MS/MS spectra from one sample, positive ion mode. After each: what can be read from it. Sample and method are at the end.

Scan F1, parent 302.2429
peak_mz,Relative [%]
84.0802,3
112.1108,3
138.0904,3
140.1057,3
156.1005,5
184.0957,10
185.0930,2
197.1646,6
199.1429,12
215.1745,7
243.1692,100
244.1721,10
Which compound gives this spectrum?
Ion formula probably C15H32N3O3+. Confidence 0.64. Observed at 0.2 min.
Peak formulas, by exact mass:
  m/z 243.1692 C12H23N2O3+ (C3H9N lost)
  m/z 215.1745 C11H23N2O2+ (C4H9NO lost)
  m/z 199.1429 C10H19N2O2+
  m/z 156.1005 C8H14NO2+

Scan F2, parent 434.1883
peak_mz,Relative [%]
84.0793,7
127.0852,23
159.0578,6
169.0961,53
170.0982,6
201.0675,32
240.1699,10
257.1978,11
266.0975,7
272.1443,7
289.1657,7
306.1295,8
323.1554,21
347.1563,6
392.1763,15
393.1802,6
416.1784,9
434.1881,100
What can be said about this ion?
C17H32N5O4S2+; most likely C17H31N5O4S2 as [M+H]+. No structure assigned. Confidence 0.84. Observed at 0.4 min.
Peak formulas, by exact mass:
  m/z 434.1881 C17H32N5O4S2+ precursor
  m/z 392.1763 C15H30N5O3S2+ (C2H2O lost)
  m/z 323.1554 C12H27N4O2S2+
  m/z 289.1657 C12H25N4O2S+
  m/z 266.0975 C9H20N3O2S2+
  m/z 169.0961 C8H13N2O2+
  m/z 159.0578 C6H11N2OS+
  m/z 127.0852 C6H11N2O+
  m/z 84.0793 C5H10N+

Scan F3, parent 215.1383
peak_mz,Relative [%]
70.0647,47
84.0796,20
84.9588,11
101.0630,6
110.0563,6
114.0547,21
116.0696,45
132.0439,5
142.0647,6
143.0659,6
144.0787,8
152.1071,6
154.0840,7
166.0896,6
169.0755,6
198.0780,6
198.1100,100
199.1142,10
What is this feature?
C10H19N2O3+; most likely C10H18N2O3 as [M+H]+. No structure assigned. Class: Carboxylic acids and derivatives. Confidence 0.79. Observed at 0.4 min.
Peak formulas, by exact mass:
  m/z 198.1100 C10H16NO3+ (NH3 lost)
  m/z 144.0787 C10H10N+ (H9NO3 lost)
  m/z 116.0696 C5H10NO2+ (C5H9NO lost)
  m/z 114.0547 C5H8NO2+
  m/z 84.0796 C5H10N+
  m/z 70.0647 C4H8N+

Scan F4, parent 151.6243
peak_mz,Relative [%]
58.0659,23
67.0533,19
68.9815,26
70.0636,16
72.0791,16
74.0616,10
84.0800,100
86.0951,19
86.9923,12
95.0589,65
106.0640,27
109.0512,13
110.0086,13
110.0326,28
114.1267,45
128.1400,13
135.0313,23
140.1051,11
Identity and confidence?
No confident formula. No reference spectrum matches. Observed at 0.3 min.

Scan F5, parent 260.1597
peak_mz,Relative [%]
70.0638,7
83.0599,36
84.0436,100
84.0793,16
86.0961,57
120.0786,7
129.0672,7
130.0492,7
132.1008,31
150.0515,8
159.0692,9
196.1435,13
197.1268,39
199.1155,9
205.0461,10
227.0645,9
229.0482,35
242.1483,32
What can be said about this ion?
Tentatively Gln-Leu, CC(C)CC(NC(=O)C(N)CCC(N)=O)C(=O)O or a related isomer (C11H21N3O4, [M+H]+). Confidence 0.52. Observed at 0.6 min.
Peak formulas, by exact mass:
  m/z 242.1483 C11H20N3O3+ (H2O lost)
  m/z 197.1268 C10H17N2O2+ (CH5NO2 lost)
  m/z 196.1435 C10H18N3O+ (CH2O2 + H2O lost)
  m/z 132.1008 C6H14NO2+
  m/z 130.0492 C5H8NO3+
  m/z 86.0961 C5H12N+
  m/z 84.0793 C5H10N+
  m/z 84.0436 C4H6NO+
  m/z 83.0599 C4H7N2+
  m/z 70.0638 C4H8N+
Chance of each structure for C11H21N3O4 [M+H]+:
  Gln-Leu, CC(C)CC(NC(=O)C(N)CCC(N)=O)C(=O)O 52%
  Gln-Ile, CCC(C)C(NC(=O)C(N)CCC(N)=O)C(=O)O 5%
  not listed 43%

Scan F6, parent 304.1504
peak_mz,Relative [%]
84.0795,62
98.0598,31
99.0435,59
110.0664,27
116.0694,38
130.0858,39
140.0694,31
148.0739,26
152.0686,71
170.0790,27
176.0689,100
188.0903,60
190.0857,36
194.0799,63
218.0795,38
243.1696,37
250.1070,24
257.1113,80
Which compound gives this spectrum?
Tentatively Nicotianamine, NC(CCNC(CCN1CCC1C(=O)O)C(=O)O)C(=O)O (C12H21N3O6, [M+H]+). This scan alone may not settle the call. Confidence 0.50. Observed at 0.3 min.
Peak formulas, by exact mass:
  m/z 257.1113 C11H17N2O5+ (CH5NO lost)
  m/z 194.0799 C10H12NO3+
  m/z 190.0857 C11H12NO2+
  m/z 188.0903 C8H14NO4+
  m/z 176.0689 C10H10NO2+
  m/z 170.0790 C8H12NO3+
  m/z 152.0686 C8H10NO2+
  m/z 148.0739 C9H10NO+
  m/z 140.0694 C7H10NO2+
  m/z 130.0858 C6H12NO2+
  m/z 116.0694 C5H10NO2+
  m/z 99.0435 C5H7O2+
  m/z 98.0598 C5H8NO+
  m/z 84.0795 C5H10N+
Chance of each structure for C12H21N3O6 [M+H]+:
  Nicotianamine, NC(CCNC(CCN1CCC1C(=O)O)C(=O)O)C(=O)O 50%
  not listed 50%

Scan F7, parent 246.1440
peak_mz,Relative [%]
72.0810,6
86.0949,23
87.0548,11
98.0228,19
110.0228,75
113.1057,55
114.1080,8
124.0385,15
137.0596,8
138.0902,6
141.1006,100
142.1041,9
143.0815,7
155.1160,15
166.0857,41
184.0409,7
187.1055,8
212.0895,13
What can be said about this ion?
Tentatively Asn-Leu, CC(C)CC(NC(=O)C(N)CC(N)=O)C(=O)O or a related isomer (C10H19N3O4, [M+H]+). Confidence 0.63. Observed at 0.6 min.
Peak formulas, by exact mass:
  m/z 187.1055 C8H15N2O3+ (C2H5NO lost)
  m/z 166.0857 C9H12NO2+ (CH8N2O2 lost)
  m/z 155.1160 C8H15N2O+ (C2H5NO3 lost)
  m/z 141.1006 C7H13N2O+
  m/z 138.0902 C8H12NO+
  m/z 137.0596 C8H9O2+
  m/z 124.0385 C6H6NO2+
  m/z 113.1057 C6H13N2+
  m/z 110.0228 C5H4NO2+
  m/z 98.0228 C4H4NO2+
  m/z 87.0548 C3H7N2O+
  m/z 86.0949 C5H12N+
  m/z 72.0810 C4H10N+
Chance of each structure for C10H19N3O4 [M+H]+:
  Asn-Leu, CC(C)CC(NC(=O)C(N)CC(N)=O)C(=O)O 63%
  Asparaginyl-Isoleucine, CCC(C)C(NC(=O)C(N)CC(N)=O)C(=O)O 4%
  not listed 33%

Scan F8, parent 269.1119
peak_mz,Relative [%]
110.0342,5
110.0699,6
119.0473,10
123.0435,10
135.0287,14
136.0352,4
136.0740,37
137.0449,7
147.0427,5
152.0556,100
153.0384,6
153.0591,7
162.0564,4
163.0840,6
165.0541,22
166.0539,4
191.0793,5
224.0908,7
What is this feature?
Ion formula probably C12H17N2O5+. This scan alone may not settle the call. Observed at 0.4 min.

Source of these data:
Source: Mus musculus
Mass spectrometer: maXis
Study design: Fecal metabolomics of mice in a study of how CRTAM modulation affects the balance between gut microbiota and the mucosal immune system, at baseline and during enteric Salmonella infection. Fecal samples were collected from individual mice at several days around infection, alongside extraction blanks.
Time: day 10
Treatment: Salmonella infection
Method: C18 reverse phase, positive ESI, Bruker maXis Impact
Sex: male
Extract: 50% methanol
Health: healthy
Material: feces
Project: SEED - Mouse Fecal Samples
